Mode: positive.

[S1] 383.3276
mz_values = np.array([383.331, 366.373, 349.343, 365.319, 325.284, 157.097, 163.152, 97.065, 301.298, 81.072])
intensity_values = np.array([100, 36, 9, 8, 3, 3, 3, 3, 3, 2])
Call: Ion formula probably C27H43O+. This spectrum alone may not be enough to confirm it. Elutes at 335 s.

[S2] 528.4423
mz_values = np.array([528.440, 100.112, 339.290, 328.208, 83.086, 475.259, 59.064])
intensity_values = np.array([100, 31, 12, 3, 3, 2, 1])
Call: Fragments with one fitting formula: 100.112 C6H14N+, 83.086 C6H11+. Ranked ion formulas (unconfirmed): C31H62NO3S+ 0.21; C34H58NO3+ 0.12. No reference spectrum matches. Elutes at 335 s.

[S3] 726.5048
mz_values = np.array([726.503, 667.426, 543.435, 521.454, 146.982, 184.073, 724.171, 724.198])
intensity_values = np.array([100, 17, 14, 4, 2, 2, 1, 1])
annotation = ["precursor", "", "", "", "C2H5NaO4P+", "", "", ""]
Call: Ion formula C38H74NNaO8P+; adduct and structure open. Class: Glycerophospholipids. Elutes at 336 s.

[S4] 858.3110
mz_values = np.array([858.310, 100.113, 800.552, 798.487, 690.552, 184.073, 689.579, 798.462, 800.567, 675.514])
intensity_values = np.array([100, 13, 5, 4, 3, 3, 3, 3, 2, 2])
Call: Fragments with one fitting formula: 100.113 C6H14N+. No formula scored well. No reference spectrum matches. Elutes at 336 s.

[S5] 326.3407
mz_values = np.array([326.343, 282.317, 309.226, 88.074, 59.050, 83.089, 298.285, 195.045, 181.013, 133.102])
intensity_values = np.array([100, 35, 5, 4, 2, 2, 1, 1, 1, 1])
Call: Ranked ion formulas (unconfirmed): C21H44NO+ 0.77. The first would be C21H43NO as [M+H]+. Assuming C21H44NO+: main product ions: 282.317 C19H40N+, 59.050 C3H7O+. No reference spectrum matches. Elutes at 337 s.

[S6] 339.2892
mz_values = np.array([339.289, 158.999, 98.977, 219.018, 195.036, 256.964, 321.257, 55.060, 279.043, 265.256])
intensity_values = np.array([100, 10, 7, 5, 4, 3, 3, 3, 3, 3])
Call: No formula scored well. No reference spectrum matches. Elutes at 337 s.

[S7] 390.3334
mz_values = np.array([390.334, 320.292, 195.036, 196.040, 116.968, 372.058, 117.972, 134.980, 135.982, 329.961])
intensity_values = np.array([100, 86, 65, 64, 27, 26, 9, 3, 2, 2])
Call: Ion formula C23H45NNaO2+; adduct and structure open. Another ion of the same compound would help confirm this. Elutes at 338 s.

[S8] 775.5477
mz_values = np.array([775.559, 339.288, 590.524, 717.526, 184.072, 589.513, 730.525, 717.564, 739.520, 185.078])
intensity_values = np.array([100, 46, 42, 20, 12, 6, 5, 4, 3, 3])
annotation = ["", "C21H39O3+", "C38H70O4+•", "", "C9H12O4+•", "", "", "", "", ""]
Call: Ion formula probably C42H80O10P+. Elutes at 339 s.

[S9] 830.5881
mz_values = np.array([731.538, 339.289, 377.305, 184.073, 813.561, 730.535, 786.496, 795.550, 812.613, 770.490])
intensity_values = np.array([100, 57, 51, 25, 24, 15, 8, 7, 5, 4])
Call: No formula scored well. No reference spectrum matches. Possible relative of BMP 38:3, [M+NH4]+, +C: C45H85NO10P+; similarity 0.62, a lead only. Elutes at 346 s.

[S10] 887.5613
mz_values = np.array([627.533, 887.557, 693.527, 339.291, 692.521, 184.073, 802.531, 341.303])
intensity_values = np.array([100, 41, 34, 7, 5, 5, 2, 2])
annotation = ["C41H71O4+", "precursor", "", "C21H39O3+", "", "", "", ""]
Call: A weak lead: PI 38:4, C47H83O13P, [M+H]+. Elutes at 347 s.

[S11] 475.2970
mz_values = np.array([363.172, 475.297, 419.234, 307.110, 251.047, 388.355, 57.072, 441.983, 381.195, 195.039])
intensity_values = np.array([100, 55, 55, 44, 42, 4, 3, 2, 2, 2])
annotation = ["C20H28O4P+ loss of C8H16", "precursor", "C24H36O4P+ loss of C4H8", "C16H20O4P+ loss of C12H24", "C12H12O4P+", "", "", "", "", ""]
Call: Tentatively bis(2,4-ditert-butylphenyl) hydrogen phosphate, CC(C)(C)c1ccc(OP(=O)(O)Oc2ccc(C(C)(C)C)cc2C(C)(C)C)c(C(C)(C)C)c1 (C28H43O4P, [M+H]+). Elutes at 347 s.
Ranked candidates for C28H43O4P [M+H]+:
- bis(2,4-ditert-butylphenyl) hydrogen phosphate, CC(C)(C)c1ccc(OP(=O)(O)Oc2ccc(C(C)(C)C)cc2C(C)(C)C)c(C(C)(C)C)c1 (0.59)
- something else (0.41)

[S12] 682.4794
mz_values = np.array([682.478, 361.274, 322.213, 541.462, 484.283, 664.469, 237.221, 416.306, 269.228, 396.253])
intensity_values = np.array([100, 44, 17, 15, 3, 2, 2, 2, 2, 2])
annotation = ["precursor", "C23H37O3+", "C15H33NO4P+", "C36H61O3+ loss of C2H8NO4P", "C25H43NO6P+ loss of C13H26O", "C38H67NO6P+ loss of H2O", "C16H29O+", "", "C20H29+", ""]
Call: Ion formula probably C38H69NO7P+. Elutes at 348 s.

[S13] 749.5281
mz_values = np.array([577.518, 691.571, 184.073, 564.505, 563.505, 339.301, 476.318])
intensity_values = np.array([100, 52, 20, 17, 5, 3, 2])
annotation = ["C37H69O4+ loss of C3H9O6P", "", "C9H12O4+•", "", "C36H67O4+ loss of C4H11O6P", "", ""]
Call: Ion C40H78O10P+, likely [M+H]+ of C40H77O10P; structure open. Class: Glycerophospholipids. Elutes at 354 s.

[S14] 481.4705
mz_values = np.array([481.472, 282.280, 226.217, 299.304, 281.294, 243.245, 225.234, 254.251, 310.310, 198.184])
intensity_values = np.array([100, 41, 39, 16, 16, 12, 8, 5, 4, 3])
annotation = ["precursor", "C18H36NO+ loss of C12H25NO", "C14H28NO+", "", "C18H37N2+", "", "", "", "C20H40NO+ loss of C10H21NO", ""]
Call: Ion C30H61N2O2+, likely [M+H]+ of C30H60N2O2; structure open. A better scan would help confirm this. Elutes at 355 s.
Ranked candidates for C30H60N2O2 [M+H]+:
- CCCCCCCCCCCCCCCC(=O)NCCNC(=O)CCCCCCCCCCC (in silico) (0.16)
- N-[2-(tetradecanoylamino)ethyl]tetradecanamide, CCCCCCCCCCCCCC(=O)NCCNC(=O)CCCCCCCCCCCCC (0.07)
- something else (0.77)

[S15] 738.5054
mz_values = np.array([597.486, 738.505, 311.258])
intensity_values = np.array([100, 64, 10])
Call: Ion formula C41H73NO8P+; adduct and structure open. Elutes at 356 s.

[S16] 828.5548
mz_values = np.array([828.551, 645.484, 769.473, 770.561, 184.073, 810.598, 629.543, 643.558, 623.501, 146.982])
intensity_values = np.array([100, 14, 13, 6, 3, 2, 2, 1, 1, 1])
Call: Ion C46H80NNaO8P+, likely [M+Na]+ of C46H80NO8P; structure open. Elutes at 368 s.

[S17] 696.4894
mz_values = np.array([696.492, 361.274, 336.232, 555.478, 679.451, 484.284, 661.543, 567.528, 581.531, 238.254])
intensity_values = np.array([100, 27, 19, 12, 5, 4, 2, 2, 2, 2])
annotation = ["precursor", "C23H37O3+", "", "C37H63O3+ loss of C2H8NO4P", "", "C25H43NO6P+", "", "", "", "C16H32N+"]
Call: A weak lead: PE O-34:5, C39H70NO7P, [M+H]+. Elutes at 368 s.

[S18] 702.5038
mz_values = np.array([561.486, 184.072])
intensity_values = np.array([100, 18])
annotation = ["C36H65O4+ loss of C2H8NO4P", "C5H15NO4P+"]
Call: Ion formula probably C38H73NO8P+. Elutes at 368 s.

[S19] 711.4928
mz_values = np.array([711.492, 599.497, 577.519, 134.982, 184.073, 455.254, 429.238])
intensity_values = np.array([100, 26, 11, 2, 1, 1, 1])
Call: Ion formula C38H73NaO8P+; adduct and structure open. Elutes at 369 s.

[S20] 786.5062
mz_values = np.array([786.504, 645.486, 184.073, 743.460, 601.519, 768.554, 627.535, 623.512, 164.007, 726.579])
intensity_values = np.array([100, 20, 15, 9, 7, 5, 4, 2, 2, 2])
annotation = ["precursor", "", "", "C41H69NaO8P+ loss of C2H5N", "", "", "", "", "C2H8NNaO4P+", ""]
Call: Ion formula probably C43H74NNaO8P+. Class: Glycerophospholipids. Elutes at 370 s.

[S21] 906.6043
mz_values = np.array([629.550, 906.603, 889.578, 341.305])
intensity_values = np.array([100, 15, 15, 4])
annotation = ["C41H73O4+", "precursor", "C47H86O13P+ loss of NH3", "C21H41O3+"]
Call: A weak lead: PI 38:3, C47H85O13P, [M+NH4]+. Elutes at 370 s.

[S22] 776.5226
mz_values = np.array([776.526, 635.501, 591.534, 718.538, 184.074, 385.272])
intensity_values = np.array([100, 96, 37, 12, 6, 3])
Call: Ion formula C44H75NO8P+; adduct and structure open. Elutes at 372 s.

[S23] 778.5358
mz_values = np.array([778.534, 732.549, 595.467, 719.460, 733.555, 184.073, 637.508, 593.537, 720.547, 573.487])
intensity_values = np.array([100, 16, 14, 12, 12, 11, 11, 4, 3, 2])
annotation = ["precursor", "", "", "C41H68O8P+ loss of C3H9N", "", "C5H15NO4P+", "", "", "C43H77O6P+•", "C37H65O4+"]
Call: Ion formula C44H77NO8P+; adduct and structure open. Elutes at 372 s.

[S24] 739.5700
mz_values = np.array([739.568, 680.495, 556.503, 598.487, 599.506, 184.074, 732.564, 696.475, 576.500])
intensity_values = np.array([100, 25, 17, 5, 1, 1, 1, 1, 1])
annotation = ["precursor", "C37H72NNaO6P+ loss of C3H9N", "", "", "", "", "", "", ""]
Call: Ion C40H81N2NaO6P+, likely [M+Na]+ of C40H81N2O6P; structure open. Class: Sphingolipids. Elutes at 380 s.

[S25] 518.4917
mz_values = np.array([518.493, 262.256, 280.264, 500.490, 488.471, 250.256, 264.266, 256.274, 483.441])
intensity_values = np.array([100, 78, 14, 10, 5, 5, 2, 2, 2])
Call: Ion formula C34H64NO2+; adduct and structure open. A better scan would help confirm this. Elutes at 386 s.

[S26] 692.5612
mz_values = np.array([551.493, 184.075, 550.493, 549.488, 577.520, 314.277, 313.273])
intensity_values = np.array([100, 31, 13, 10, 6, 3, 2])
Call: Ranked ion formulas (unconfirmed): C38H79NO7P+ 0.17; C45H74NO4+ 0.15. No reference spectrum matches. Elutes at 387 s.

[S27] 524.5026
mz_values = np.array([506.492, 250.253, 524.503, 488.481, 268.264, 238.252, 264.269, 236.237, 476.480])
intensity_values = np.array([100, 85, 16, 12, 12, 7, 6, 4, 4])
annotation = ["C33H64NO2+ loss of H2O", "C17H32N+", "precursor", "C33H62NO+ loss of 2 H2O", "C17H34NO+", "C16H32N+", "C18H34N+", "C16H30N+", ""]
Call: A weak lead: Cer 33:1;O2, C33H65NO3, [M+H]+. Elutes at 396 s.

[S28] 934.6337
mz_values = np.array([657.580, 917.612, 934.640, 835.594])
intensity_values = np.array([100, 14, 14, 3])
annotation = ["C43H77O4+", "C49H90O13P+ loss of NH3", "precursor", ""]
Call: A weak lead: PI 40:3, C49H89O13P, [M+NH4]+. Elutes at 401 s.

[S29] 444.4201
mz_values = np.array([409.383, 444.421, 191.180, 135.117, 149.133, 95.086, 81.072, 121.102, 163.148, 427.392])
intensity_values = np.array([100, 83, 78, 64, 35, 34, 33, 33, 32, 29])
annotation = ["C30H49+ loss of H2O + NH3", "precursor", "C14H23+", "C10H15+", "C11H17+", "C7H11+", "", "C9H13+", "C12H19+", "C30H51O+ loss of NH3"]
Call: Ion C30H54NO+, likely [M+NH4]+ of C30H50O; structure open. Elutes at 406 s.

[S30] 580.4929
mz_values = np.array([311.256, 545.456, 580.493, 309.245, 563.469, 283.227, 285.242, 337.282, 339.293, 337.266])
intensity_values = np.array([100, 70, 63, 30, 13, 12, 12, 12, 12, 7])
annotation = ["", "C35H61O4+ loss of H2O + NH3", "precursor", "C22H31N+•", "C35H63O5+ loss of NH3", "C17H31O3+", "C17H33O3+", "", "", ""]
Call: Ion formula C35H66NO5+; adduct and structure open. Elutes at 407 s.

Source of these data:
Sample origin: Homo sapiens
Method: positive mode QTOF
Strain: Huh-7
Material: cultured liver cells
Project: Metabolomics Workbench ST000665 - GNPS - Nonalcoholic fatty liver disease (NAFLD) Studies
Tags: Metabolomics Workbench, ST000665, MS analysis
